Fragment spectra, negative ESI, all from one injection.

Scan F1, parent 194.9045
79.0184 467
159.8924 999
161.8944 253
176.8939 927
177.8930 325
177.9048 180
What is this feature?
Reads as inorganic or metal-containing ion. The spectrum may be mixed. RT 8.9 min. CE 15.

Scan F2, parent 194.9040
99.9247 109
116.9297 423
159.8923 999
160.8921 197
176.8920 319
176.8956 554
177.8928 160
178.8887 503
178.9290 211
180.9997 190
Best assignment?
Reads as inorganic or metal-containing ion. The spectrum may be mixed. RT 9.2 min. CE 15.

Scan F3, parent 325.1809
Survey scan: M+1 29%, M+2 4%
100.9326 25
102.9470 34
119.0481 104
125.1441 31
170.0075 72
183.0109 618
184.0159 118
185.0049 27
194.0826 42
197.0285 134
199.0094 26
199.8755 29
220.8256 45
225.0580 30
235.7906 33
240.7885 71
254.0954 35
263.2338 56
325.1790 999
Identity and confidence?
Likely iron adduct ion: FeC12H33N2O4-. RT 8.8 min. CE 15.

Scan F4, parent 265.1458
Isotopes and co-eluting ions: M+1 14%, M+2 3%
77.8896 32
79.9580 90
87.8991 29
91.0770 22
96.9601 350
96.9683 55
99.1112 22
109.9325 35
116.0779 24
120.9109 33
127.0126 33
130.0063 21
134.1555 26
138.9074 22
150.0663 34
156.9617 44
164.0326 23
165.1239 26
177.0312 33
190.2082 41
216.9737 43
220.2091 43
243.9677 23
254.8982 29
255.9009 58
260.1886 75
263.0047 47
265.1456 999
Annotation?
The ion is C12H25O4S-. A better scan would help confirm this. RT 10.2 min. CE 15.

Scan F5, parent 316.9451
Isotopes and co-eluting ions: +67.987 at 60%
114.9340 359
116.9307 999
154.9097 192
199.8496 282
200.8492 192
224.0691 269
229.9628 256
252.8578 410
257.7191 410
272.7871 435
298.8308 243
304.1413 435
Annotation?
Reads as inorganic or metal-containing ion. A better scan would help confirm this. RT 9.5 min. CE 15.

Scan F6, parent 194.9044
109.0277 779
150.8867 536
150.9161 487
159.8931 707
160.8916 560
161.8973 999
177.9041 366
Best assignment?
Reads as inorganic or metal-containing ion. A better scan would help confirm this. The spectrum may be mixed. RT 8.8 min. CE 15.

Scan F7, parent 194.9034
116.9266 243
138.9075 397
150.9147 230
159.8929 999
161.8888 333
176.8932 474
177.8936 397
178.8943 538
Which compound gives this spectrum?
Reads as inorganic or metal-containing ion. A better scan would help confirm this. The spectrum may be mixed. RT 9.1 min. CE 15.

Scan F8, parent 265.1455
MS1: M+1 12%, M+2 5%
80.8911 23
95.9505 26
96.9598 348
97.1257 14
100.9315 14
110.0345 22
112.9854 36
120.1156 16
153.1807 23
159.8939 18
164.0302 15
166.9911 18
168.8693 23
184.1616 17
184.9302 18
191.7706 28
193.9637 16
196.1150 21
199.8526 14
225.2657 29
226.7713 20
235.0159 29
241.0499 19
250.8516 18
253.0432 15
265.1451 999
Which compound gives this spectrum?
Ranked ion formulas (unconfirmed): C12H25O4S- (17% of fragment height). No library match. RT 10.4 min. CE 15.

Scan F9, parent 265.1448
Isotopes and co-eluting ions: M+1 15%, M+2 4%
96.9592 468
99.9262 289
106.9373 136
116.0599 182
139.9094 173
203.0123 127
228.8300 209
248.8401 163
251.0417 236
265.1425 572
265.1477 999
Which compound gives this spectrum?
The ion is C15H21O4-. A better scan would help confirm this. Some main peaks are unassigned, so the spectrum may be mixed. RT 8.8 min. CE 15.

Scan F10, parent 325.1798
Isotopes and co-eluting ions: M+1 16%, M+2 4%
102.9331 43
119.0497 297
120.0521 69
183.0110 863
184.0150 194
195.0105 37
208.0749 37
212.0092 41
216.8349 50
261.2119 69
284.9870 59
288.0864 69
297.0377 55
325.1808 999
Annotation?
Likely iron adduct ion: FeC12H33N2O4-. RT 9.0 min. CE 15.

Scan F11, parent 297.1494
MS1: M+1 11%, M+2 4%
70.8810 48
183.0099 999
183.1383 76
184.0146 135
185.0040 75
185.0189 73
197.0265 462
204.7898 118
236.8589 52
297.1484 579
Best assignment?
Tentative composition C19H21O3-. A better scan would help confirm this. RT 9.3 min. CE 15.

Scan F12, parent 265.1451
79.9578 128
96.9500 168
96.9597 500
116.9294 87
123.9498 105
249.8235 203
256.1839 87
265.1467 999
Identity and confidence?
Tentative composition C15H21O4-. A better scan would help confirm this. Some main peaks are unassigned, so the spectrum may be mixed. The spectrum may be mixed. RT 9.2 min. CE 15.

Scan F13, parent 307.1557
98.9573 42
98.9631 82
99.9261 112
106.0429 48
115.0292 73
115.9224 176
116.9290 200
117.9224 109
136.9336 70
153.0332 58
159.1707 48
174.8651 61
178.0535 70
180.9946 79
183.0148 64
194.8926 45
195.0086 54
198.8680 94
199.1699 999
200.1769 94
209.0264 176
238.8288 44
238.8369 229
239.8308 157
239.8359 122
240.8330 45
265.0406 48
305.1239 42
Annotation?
Ranked ion formulas (unconfirmed): C17H23O5- (14% of fragment height). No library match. The spectrum may be mixed. RT 9.8 min. CE 15.

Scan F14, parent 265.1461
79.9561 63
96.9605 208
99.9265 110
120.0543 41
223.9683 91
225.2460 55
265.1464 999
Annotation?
The ion is C12H25O4S-. A better scan would help confirm this. The spectrum may be mixed. RT 10.1 min. CE 15.

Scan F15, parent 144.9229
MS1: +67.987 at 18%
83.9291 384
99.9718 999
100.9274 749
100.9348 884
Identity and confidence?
Reads as inorganic or metal-containing ion. A better scan would help confirm this. RT 10.5 min. CE 15.

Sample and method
Mass spectrometer: Waters SYNAPT G2-S
